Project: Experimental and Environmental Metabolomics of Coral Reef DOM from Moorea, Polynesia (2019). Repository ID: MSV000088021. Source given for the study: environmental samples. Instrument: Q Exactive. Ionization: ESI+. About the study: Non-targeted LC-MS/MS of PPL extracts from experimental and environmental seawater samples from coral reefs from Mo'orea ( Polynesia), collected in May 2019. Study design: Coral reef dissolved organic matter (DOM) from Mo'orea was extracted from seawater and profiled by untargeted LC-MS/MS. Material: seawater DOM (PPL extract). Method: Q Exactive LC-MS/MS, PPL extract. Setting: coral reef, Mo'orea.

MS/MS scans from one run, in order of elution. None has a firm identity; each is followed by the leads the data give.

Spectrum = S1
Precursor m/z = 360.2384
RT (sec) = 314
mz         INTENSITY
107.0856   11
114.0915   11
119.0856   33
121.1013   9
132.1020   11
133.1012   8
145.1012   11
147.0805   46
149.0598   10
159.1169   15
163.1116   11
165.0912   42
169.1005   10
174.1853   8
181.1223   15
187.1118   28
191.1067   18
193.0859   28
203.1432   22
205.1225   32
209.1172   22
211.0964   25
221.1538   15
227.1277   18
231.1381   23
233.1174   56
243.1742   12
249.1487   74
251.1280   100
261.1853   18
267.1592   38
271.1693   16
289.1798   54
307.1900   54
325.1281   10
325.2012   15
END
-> C18H34NO6+; most likely C18H30O6 as [M+NH4]+. No structure assigned.
Peak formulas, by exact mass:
  325.2012 = C18H29O5+ (loss of H2O + NH3)
  307.1900 = C18H27O4+ (loss of 2 H2O + NH3)
  289.1798 = C18H25O3+ (loss of H9NO3)
  271.1693 = C18H23O2+ (loss of H11NO4)
  267.1592 = C15H23O4+ (loss of C3H11NO2)
  261.1853 = C17H25O2+ (loss of CH9NO4)
  249.1487 = C15H21O3+ (loss of C3H13NO3)
  243.1742 = C17H23O+ (loss of CH11NO5)
  231.1381 = C15H19O2+ (loss of C3H15NO4)
  227.1277 = C12H19O4+ (loss of C6H15NO2)
  193.0859 = C11H13O3+ (loss of C7H21NO3)
  191.1067 = C12H15O2+ (loss of C6H19NO4)
  187.1118 = C13H15O+ (loss of C5H19NO5)
  181.1223 = C11H17O2+ (loss of C7H17NO4)
  174.1853 = C10H24NO+ (loss of C8H10O5)
  169.1005 = C13H13+ (loss of C5H21NO6)
  165.0912 = C10H13O2+ (loss of C8H21NO4)
  163.1116 = C11H15O+ (loss of C7H19NO5)
  159.1169 = C12H15+
  149.0598 = C9H9O2+
  147.0805 = C10H11O+
  145.1012 = C11H13+
  133.1012 = C10H13+
  119.0856 = C9H11+
  107.0856 = C8H11+

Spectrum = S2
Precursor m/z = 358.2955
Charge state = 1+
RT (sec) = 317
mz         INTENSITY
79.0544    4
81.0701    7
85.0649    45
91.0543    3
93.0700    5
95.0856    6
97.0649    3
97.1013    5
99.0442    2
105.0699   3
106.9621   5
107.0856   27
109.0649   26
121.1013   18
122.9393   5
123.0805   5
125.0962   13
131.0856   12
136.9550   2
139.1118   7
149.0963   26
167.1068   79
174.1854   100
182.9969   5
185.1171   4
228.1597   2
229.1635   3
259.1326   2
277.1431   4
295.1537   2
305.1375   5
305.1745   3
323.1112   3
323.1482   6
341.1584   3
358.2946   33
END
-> Formula candidates: C20H40NO4+ (score 0.81, explains 85%). If C20H40NO4+: peaks explained: 185.1171 C10H17O3+, 174.1854 C10H24NO+, 167.1068 C10H15O2+, 149.0963 C10H13O+, 139.1118 C9H15O+, 131.0856 C10H11+, 125.0962 C8H13O+, 123.0805 C8H11O+, 109.0649 C7H9O+, 107.0856 C8H11+, 97.1013 C7H13+, 95.0856 C7H11+, 93.0700 C7H9+, 85.0649 C5H9O+, 81.0701 C6H9+, 79.0544 C6H7+.

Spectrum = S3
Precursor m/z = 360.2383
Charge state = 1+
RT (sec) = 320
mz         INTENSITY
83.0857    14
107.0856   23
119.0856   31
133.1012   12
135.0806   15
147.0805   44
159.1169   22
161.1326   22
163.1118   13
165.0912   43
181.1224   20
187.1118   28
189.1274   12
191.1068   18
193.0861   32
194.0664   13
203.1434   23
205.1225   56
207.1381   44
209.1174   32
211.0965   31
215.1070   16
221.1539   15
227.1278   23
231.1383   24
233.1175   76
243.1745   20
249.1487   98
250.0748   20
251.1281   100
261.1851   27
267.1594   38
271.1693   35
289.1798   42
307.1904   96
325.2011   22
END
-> C18H34NO6+; most likely C18H30O6 as [M+NH4]+. No structure assigned.
Peak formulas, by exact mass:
  325.2011 = C18H29O5+ (loss of H2O + NH3)
  307.1904 = C18H27O4+ (loss of 2 H2O + NH3)
  289.1798 = C18H25O3+ (loss of H9NO3)
  271.1693 = C18H23O2+ (loss of H11NO4)
  267.1594 = C15H23O4+ (loss of C3H11NO2)
  261.1851 = C17H25O2+ (loss of CH9NO4)
  249.1487 = C15H21O3+ (loss of C3H13NO3)
  243.1745 = C17H23O+ (loss of CH11NO5)
  231.1383 = C15H19O2+ (loss of C3H15NO4)
  227.1278 = C12H19O4+ (loss of C6H15NO2)
  194.0664 = C6H12NO6+ (loss of C12H22)
  193.0861 = C11H13O3+ (loss of C7H21NO3)
  191.1068 = C12H15O2+ (loss of C6H19NO4)
  189.1274 = C13H17O+ (loss of C5H17NO5)
  187.1118 = C13H15O+ (loss of C5H19NO5)
  181.1224 = C11H17O2+ (loss of C7H17NO4)
  165.0912 = C10H13O2+ (loss of C8H21NO4)
  163.1118 = C11H15O+ (loss of C7H19NO5)
  161.1326 = C12H17+ (loss of C6H17NO6)
  159.1169 = C12H15+
  147.0805 = C10H11O+
  135.0806 = C9H11O+
  133.1012 = C10H13+
  119.0856 = C9H11+
  107.0856 = C8H11+
  83.0857 = C6H11+

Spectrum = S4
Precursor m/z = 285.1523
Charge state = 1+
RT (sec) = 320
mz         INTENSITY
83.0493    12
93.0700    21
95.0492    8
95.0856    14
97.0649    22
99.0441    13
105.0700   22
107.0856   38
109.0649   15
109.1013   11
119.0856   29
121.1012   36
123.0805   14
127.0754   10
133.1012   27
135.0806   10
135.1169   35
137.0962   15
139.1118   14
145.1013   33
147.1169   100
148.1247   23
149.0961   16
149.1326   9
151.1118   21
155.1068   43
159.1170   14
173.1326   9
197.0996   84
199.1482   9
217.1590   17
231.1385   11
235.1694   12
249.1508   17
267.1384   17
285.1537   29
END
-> Ion formula probably C15H25O3S+.
Peak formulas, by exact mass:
  285.1537 = C15H25O3S+ (precursor)
  235.1694 = C15H23O2+ (loss of H2OS)
  231.1385 = C15H19O2+ (loss of H6OS)
  217.1590 = C15H21O+ (loss of H4O2S)
  199.1482 = C15H19+ (loss of H6O3S)
  197.0996 = C11H17OS+ (loss of C4H8O2)
  173.1326 = C13H17+ (loss of C2H8O3S)
  159.1170 = C12H15+ (loss of C3H10O3S)
  155.1068 = C9H15O2+ (loss of C6H10OS)
  151.1118 = C10H15O+ (loss of C5H10O2S)
  149.1326 = C11H17+ (loss of C4H8O3S)
  149.0961 = C10H13O+ (loss of C5H12O2S)
  148.1247 = C11H16+•
  147.1169 = C11H15+ (loss of C4H10O3S)
  145.1013 = C11H13+ (loss of C4H12O3S)
  139.1118 = C9H15O+ (loss of C6H10O2S)
  137.0962 = C9H13O+ (loss of C6H12O2S)
  135.1169 = C10H15+ (loss of C5H10O3S)
  135.0806 = C9H11O+ (loss of C6H14O2S)
  133.1012 = C10H13+ (loss of C5H12O3S)
  127.0754 = C7H11O2+ (loss of C8H14OS)
  123.0805 = C8H11O+ (loss of C7H14O2S)
  119.0856 = C9H11+ (loss of C6H14O3S)
  109.1013 = C8H13+ (loss of C7H12O3S)
  109.0649 = C7H9O+ (loss of C8H16O2S)
  107.0856 = C8H11+ (loss of C7H14O3S)
  105.0700 = C8H9+ (loss of C7H16O3S)
  99.0441 = C5H7O2+ (loss of C10H18OS)
  97.0649 = C6H9O+ (loss of C9H16O2S)
  95.0856 = C7H11+ (loss of C8H14O3S)
  95.0492 = C6H7O+ (loss of C9H18O2S)
  93.0700 = C7H9+ (loss of C8H16O3S)
  83.0493 = C5H7O+

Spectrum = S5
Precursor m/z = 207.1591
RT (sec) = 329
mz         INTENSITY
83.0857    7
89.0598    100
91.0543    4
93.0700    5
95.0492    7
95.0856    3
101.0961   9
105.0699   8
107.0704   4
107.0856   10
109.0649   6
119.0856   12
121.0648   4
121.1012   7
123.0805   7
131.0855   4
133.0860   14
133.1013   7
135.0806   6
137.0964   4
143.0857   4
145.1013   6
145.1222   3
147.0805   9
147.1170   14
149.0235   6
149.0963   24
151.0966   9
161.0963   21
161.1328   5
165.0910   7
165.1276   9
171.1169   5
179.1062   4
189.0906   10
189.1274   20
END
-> [M+H]+ of C10H22O4; a weak lead is Triethylene glycol monobutyl ether, CCCCOCCOCCOCCO or something close to it. Likely class: Organooxygen compounds.
Peak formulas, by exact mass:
  151.0966 = C6H15O4+ (loss of C4H8)
  137.0964 = C9H13O+ (loss of CH10O3)
  133.0860 = C6H13O3+ (loss of C4H10O)
  123.0805 = C8H11O+ (loss of C2H12O3)
  119.0856 = C9H11+ (loss of CH12O4)
  109.0649 = C7H9O+ (loss of C3H14O3)
  107.0856 = C8H11+ (loss of C2H12O4)
  105.0699 = C8H9+ (loss of C2H14O4)
  101.0961 = C6H13O+ (loss of C4H10O3)
  95.0492 = C6H7O+ (loss of C4H16O3)
  93.0700 = C7H9+ (loss of C3H14O4)
  89.0598 = C4H9O2+ (loss of C6H14O2)
  83.0857 = C6H11+ (loss of C4H12O4)

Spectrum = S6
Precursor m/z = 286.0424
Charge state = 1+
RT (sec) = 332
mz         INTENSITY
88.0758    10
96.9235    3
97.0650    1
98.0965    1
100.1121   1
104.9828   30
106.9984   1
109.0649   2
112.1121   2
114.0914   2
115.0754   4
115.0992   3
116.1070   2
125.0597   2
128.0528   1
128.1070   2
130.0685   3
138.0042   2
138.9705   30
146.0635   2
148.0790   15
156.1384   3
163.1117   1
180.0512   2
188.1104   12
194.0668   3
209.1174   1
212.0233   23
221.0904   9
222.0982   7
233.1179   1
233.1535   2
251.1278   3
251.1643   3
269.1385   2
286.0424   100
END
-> No confident match or formula.

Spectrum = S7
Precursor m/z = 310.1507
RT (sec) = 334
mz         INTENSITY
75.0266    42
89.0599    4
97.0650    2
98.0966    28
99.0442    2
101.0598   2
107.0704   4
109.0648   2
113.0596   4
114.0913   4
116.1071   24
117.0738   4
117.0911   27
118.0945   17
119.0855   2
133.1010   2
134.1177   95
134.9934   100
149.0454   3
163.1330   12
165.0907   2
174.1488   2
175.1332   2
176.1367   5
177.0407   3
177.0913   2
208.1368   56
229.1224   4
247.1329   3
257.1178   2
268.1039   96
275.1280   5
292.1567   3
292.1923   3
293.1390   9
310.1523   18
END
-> Mass differences fit C3H6 to 268.1039, C6H8O6 to 134.1177. Low-mass fragments fit 163.1330 C8H19O3+, 134.1177 C6H16NO2+, 117.0911 C6H13O2+, 116.1071 C6H14NO+, 98.0966 C6H12N+. Formula candidates: C13H28NO3S2+ (score 0.14, explains 82%).

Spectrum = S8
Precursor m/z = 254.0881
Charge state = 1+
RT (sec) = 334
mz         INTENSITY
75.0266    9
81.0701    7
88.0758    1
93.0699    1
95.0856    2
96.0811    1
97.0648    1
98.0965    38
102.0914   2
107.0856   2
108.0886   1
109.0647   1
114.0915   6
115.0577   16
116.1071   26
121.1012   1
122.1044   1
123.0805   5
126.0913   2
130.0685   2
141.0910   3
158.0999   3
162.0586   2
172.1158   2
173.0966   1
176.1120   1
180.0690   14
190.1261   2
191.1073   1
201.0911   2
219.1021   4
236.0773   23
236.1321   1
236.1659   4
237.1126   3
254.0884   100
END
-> Mass differences fit H2O to 236.0773. Low-mass fragments fit 123.0805 C8H11O+. Formula candidates: C9H20NO3S2+ (score 0.29, explains 86%).

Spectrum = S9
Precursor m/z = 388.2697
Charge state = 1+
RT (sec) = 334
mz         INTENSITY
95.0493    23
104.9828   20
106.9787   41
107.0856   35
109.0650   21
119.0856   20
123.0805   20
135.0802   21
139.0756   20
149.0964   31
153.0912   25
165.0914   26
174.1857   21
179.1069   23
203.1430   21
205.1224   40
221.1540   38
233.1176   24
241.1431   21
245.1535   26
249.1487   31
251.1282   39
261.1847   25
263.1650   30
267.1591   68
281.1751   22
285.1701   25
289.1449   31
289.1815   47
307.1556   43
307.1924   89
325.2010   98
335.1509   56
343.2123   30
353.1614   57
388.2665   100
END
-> Mass differences fit C2H7N to 343.2123. Low-mass fragments fit 174.1857 C10H24NO+, 165.0914 C10H13O2+, 153.0912 C9H13O2+, 149.0964 C10H13O+, 139.0756 C8H11O2+, 135.0802 C9H11O+, 123.0805 C8H11O+, 119.0856 C9H11+, 109.0650 C7H9O+, 107.0856 C8H11+, 95.0493 C6H7O+.

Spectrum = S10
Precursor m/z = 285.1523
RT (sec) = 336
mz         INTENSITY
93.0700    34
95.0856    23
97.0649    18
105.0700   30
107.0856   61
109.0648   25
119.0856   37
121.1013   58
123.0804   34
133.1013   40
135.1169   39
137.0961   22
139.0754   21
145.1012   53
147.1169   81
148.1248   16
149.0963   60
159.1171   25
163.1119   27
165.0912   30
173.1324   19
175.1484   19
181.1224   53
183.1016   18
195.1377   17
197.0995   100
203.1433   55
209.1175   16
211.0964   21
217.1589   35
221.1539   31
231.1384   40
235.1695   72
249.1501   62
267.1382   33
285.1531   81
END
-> Ion formula probably C15H25O3S+.
Peak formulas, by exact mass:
  285.1531 = C15H25O3S+ (precursor)
  235.1695 = C15H23O2+ (loss of H2OS)
  231.1384 = C15H19O2+ (loss of H6OS)
  221.1539 = C14H21O2+ (loss of CH4OS)
  217.1589 = C15H21O+ (loss of H4O2S)
  209.1175 = C12H17O3+ (loss of C3H8S)
  203.1433 = C14H19O+ (loss of CH6O2S)
  197.0995 = C11H17OS+ (loss of C4H8O2)
  195.1377 = C12H19O2+ (loss of C3H6OS)
  183.1016 = C10H15O3+ (loss of C5H10S)
  181.1224 = C11H17O2+ (loss of C4H8OS)
  175.1484 = C13H19+ (loss of C2H6O3S)
  173.1324 = C13H17+ (loss of C2H8O3S)
  165.0912 = C10H13O2+ (loss of C5H12OS)
  163.1119 = C11H15O+ (loss of C4H10O2S)
  159.1171 = C12H15+ (loss of C3H10O3S)
  149.0963 = C10H13O+ (loss of C5H12O2S)
  148.1248 = C11H16+•
  147.1169 = C11H15+ (loss of C4H10O3S)
  145.1012 = C11H13+ (loss of C4H12O3S)
  139.0754 = C8H11O2+ (loss of C7H14OS)
  137.0961 = C9H13O+ (loss of C6H12O2S)
  135.1169 = C10H15+ (loss of C5H10O3S)
  133.1013 = C10H13+ (loss of C5H12O3S)
  123.0804 = C8H11O+ (loss of C7H14O2S)
  119.0856 = C9H11+ (loss of C6H14O3S)
  109.0648 = C7H9O+ (loss of C8H16O2S)
  107.0856 = C8H11+ (loss of C7H14O3S)
  105.0700 = C8H9+ (loss of C7H16O3S)
  97.0649 = C6H9O+ (loss of C9H16O2S)
  95.0856 = C7H11+ (loss of C8H14O3S)
  93.0700 = C7H9+ (loss of C8H16O3S)

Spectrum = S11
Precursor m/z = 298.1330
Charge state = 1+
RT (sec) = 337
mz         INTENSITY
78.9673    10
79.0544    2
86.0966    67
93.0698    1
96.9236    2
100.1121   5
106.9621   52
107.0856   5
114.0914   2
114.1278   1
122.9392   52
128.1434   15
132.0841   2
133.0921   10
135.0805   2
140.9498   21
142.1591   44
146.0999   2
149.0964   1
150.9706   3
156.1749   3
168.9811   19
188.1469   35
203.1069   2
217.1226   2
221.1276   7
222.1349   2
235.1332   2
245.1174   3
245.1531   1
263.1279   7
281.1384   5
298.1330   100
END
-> Low-mass fragments fit 156.1749 C10H22N+, 142.1591 C9H20N+, 128.1434 C8H18N+, 107.0856 C8H11+, 100.1121 C6H14N+, 86.0966 C5H12N+.

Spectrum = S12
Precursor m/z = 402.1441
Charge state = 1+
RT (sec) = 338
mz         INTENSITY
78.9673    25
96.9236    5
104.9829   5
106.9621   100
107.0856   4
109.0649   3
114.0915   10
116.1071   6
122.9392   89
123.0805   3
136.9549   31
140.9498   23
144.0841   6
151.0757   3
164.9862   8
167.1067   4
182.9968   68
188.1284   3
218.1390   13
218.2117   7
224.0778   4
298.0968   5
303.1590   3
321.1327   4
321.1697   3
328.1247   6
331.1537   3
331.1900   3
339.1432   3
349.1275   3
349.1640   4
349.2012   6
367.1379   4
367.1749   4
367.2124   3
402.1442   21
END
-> Low-mass fragments fit 116.1071 C6H14NO+, 114.0915 C6H12NO+.

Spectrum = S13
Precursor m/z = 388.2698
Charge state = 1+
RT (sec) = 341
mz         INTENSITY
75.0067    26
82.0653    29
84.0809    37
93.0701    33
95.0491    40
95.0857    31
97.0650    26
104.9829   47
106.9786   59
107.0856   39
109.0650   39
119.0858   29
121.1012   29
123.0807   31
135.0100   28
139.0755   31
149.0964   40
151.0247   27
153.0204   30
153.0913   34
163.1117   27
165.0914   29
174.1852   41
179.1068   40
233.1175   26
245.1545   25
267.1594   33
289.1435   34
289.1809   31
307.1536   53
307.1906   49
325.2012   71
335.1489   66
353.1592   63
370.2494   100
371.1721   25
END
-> The ion is C20H38NO6+. This scan alone may not settle the call.
Peak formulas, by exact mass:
  325.2012 = C18H29O5+ (loss of C2H9NO)
  307.1906 = C18H27O4+ (loss of C2H11NO2)
  289.1809 = C18H25O3+ (loss of C2H13NO3)
  179.1068 = C11H15O2+
  174.1852 = C10H24NO+
  165.0914 = C10H13O2+
  163.1117 = C11H15O+
  153.0913 = C9H13O2+
  151.0247 = C4H7O6+
  149.0964 = C10H13O+
  139.0755 = C8H11O2+
  123.0807 = C8H11O+
  119.0858 = C9H11+
  109.0650 = C7H9O+
  107.0856 = C8H11+
  104.9829 = C2HO5+
  97.0650 = C6H9O+
  95.0857 = C7H11+
  95.0491 = C6H7O+
  93.0701 = C7H9+

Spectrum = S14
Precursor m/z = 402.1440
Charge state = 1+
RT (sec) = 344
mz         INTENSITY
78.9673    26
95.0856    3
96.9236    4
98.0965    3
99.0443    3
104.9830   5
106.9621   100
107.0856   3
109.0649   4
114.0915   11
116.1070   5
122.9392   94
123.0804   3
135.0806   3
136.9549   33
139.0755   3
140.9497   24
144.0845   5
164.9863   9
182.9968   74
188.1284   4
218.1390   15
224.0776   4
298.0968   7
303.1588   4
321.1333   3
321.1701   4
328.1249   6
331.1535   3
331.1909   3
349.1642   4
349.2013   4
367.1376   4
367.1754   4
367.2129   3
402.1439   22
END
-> Low-mass fragments fit 116.1070 C6H14NO+, 114.0915 C6H12NO+.

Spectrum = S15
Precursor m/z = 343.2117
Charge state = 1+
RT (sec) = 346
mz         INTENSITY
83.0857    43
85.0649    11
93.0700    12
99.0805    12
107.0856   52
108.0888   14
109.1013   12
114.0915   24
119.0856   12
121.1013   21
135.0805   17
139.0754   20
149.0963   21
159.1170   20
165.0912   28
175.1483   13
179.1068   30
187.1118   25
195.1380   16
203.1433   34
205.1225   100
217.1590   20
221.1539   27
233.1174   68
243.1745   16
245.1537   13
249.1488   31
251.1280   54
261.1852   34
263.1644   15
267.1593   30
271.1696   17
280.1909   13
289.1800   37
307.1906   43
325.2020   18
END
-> Ion formula probably C18H31O6+.
Peak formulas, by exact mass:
  325.2020 = C18H29O5+ (loss of H2O)
  307.1906 = C18H27O4+ (loss of 2 H2O)
  289.1800 = C18H25O3+ (loss of 3 H2O)
  271.1696 = C18H23O2+ (loss of H8O4)
  267.1593 = C15H23O4+ (loss of C3H8O2)
  263.1644 = C16H23O3+ (loss of C2H8O3)
  261.1852 = C17H25O2+ (loss of CH6O4)
  249.1488 = C15H21O3+ (loss of C3H10O3)
  245.1537 = C16H21O2+ (loss of C2H10O4)
  243.1745 = C17H23O+ (loss of CH8O5)
  221.1539 = C14H21O2+ (loss of C4H10O4)
  217.1590 = C15H21O+ (loss of C3H10O5)
  195.1380 = C12H19O2+ (loss of C6H12O4)
  187.1118 = C13H15O+ (loss of C5H16O5)
  179.1068 = C11H15O2+ (loss of C7H16O4)
  175.1483 = C13H19+ (loss of C5H12O6)
  165.0912 = C10H13O2+ (loss of C8H18O4)
  159.1170 = C12H15+ (loss of C6H16O6)
  149.0963 = C10H13O+ (loss of C8H18O5)
  139.0754 = C8H11O2+
  135.0805 = C9H11O+
  119.0856 = C9H11+
  109.1013 = C8H13+
  107.0856 = C8H11+
  99.0805 = C6H11O+
  93.0700 = C7H9+
  85.0649 = C5H9O+
  83.0857 = C6H11+

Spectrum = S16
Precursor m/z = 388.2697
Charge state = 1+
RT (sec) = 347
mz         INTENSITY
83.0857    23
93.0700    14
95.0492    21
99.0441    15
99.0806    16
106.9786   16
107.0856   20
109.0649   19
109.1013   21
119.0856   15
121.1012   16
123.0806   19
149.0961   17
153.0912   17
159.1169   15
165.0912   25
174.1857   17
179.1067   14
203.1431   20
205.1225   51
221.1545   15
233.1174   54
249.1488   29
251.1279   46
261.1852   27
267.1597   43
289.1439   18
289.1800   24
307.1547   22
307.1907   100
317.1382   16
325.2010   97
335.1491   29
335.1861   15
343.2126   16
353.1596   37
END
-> Ion formula probably C20H38NO6+.
Peak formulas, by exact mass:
  343.2126 = C18H31O6+ (loss of C2H7N)
  325.2010 = C18H29O5+ (loss of C2H9NO)
  307.1907 = C18H27O4+ (loss of C2H11NO2)
  289.1800 = C18H25O3+ (loss of C2H13NO3)
  261.1852 = C17H25O2+ (loss of C3H13NO4)
  205.1225 = C13H17O2+ (loss of C7H21NO4)
  203.1431 = C14H19O+ (loss of C6H19NO5)
  179.1067 = C11H15O2+
  174.1857 = C10H24NO+
  165.0912 = C10H13O2+
  159.1169 = C12H15+
  153.0912 = C9H13O2+
  149.0961 = C10H13O+
  123.0806 = C8H11O+
  119.0856 = C9H11+
  109.1013 = C8H13+
  109.0649 = C7H9O+
  107.0856 = C8H11+
  99.0806 = C6H11O+
  99.0441 = C5H7O2+
  95.0492 = C6H7O+
  93.0700 = C7H9+
  83.0857 = C6H11+
